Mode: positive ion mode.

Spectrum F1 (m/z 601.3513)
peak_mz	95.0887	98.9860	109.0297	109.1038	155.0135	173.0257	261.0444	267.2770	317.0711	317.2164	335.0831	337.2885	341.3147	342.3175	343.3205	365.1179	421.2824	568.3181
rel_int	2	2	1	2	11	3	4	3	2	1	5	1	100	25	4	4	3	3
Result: Ion formula probably C38H49O6+. This ion alone may not settle the call. Retention 441 s.
Peak formulas, by exact mass: 341.3147 C25H41+

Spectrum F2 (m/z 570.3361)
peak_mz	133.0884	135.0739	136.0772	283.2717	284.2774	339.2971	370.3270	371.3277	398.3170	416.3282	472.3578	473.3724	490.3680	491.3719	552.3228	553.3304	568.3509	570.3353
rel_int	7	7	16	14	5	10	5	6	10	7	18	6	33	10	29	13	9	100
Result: Mass differences fit H2O to 552.3228, H3PO4 to 472.3578. No confident formula. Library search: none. Retention 469 s.

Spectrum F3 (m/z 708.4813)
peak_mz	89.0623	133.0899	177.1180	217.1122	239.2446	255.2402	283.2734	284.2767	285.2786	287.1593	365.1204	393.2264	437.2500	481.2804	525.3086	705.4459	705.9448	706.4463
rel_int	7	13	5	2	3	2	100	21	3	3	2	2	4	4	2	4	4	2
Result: Ion formula probably C34H71NNaO12+. This ion alone may not settle the call. Much of the strong signal is not assigned to this ion. Retention 482 s.

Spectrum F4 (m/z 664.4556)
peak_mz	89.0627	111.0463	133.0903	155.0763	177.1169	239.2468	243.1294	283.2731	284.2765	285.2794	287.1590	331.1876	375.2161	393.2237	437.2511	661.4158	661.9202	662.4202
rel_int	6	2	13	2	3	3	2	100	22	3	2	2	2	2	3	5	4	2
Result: Ion formula probably C32H67NNaO11+. This ion alone may not settle the call. Much of the strong signal is not assigned to this ion. Retention 485 s.

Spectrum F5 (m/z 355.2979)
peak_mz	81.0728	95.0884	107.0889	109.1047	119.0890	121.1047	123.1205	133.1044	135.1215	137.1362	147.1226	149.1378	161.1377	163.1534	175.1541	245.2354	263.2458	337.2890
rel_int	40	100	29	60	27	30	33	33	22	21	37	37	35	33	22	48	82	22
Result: Fragments with one fitting formula: 163.1534 C6H19N4O+, 149.1378 C5H17N4O+, 147.1226 C5H15N4O+. No confident formula. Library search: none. Retention 488 s.

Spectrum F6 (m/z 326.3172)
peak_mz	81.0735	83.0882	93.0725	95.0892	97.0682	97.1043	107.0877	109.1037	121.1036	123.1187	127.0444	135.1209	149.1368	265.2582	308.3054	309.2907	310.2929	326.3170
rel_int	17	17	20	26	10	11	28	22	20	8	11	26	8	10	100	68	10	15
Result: Mass differences fit NH3 to 309.2907, H2O to 308.3054. Ranked ion formulas (unconfirmed): C19H40N3O+ (score 0.81, explains 25%). If right, neutral C19H39N3O, [M+H]+. If C19H40N3O+: main product ions: 309.2907 C19H37N2O+, 308.3054 C19H38N3+. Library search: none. Retention 490 s.

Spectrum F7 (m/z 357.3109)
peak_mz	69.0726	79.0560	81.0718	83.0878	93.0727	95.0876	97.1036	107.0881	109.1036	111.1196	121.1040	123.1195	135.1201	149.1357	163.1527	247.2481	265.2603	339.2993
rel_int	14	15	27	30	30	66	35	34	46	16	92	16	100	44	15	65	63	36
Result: Mass differences fit H2O to 339.2993. No confident formula. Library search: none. Retention 516 s.

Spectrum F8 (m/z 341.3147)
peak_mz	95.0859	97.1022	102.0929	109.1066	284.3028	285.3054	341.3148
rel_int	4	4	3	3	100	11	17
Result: Ranked ion formulas (unconfirmed): C20H41N2O2+ (score 0.34, explains 68%). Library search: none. Retention 541 s.

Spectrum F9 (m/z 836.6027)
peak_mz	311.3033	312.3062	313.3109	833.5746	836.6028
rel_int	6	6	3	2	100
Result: Ion formula probably C44H84NO13+. The selected precursor is its M+2 isotope peak. Retention 563 s.

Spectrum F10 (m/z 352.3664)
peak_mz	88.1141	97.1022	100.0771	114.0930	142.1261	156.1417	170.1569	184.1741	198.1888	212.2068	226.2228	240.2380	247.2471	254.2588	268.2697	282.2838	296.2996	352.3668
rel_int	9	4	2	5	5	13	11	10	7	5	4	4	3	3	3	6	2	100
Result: Mass differences fit C4H8 to 296.2996. Fragments with one fitting formula: 100.0771 C5H10NO+, 97.1022 C7H13+. No confident formula. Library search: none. Retention 577 s.

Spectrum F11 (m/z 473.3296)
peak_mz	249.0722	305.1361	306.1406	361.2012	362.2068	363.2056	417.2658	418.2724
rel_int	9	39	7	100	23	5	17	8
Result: Mass differences fit C4H8 to 417.2658. Ranked ion formulas (unconfirmed): C29H45O5+ (score 0.12, explains 86%). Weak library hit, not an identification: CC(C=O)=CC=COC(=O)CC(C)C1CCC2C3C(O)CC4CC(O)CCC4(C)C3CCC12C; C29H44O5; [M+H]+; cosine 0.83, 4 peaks. Retention 587 s.

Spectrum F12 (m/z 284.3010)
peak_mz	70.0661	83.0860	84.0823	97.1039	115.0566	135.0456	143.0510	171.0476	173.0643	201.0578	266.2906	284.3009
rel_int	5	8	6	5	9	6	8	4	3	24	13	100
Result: Mass differences fit H2O to 266.2906. Fragments with one fitting formula: 83.0860 C6H11+, 70.0661 C4H8N+. Commonly read as 70.0661 (proline immonium), though other structures fit. No confident formula. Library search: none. Retention 591 s.

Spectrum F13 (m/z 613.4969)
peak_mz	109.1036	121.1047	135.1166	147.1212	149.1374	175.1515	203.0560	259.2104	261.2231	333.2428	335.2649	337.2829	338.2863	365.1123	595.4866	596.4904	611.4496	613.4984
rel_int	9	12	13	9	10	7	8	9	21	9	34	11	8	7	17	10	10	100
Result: Mass differences fit H2O to 595.4866. Fragments with one fitting formula: 149.1374 C5H17N4O+. No confident formula. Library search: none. Retention 608 s.

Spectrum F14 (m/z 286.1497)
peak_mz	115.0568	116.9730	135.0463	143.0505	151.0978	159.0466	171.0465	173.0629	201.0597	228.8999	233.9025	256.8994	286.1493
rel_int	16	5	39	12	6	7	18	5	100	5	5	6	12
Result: Ranked ion formulas (unconfirmed): C14H24NO3S+ (score 0.15, explains 79%). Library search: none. Retention 646 s.

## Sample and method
Source given for the study: food metagenome
Acquired on: maXis
Study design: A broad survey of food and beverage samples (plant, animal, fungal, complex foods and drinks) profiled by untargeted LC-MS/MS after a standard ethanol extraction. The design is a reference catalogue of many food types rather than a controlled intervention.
Sample metadata: setting: solid material, frozen; material: Chocolate_syrup_thin_type; food category: food_source_plant; extract: ethanol-water (19:1); method: C18 reverse phase UHPLC, ESI positive, Bruker maXis impact HD
Project: GFOP - Food - Beverage - Data set 1
MassIVE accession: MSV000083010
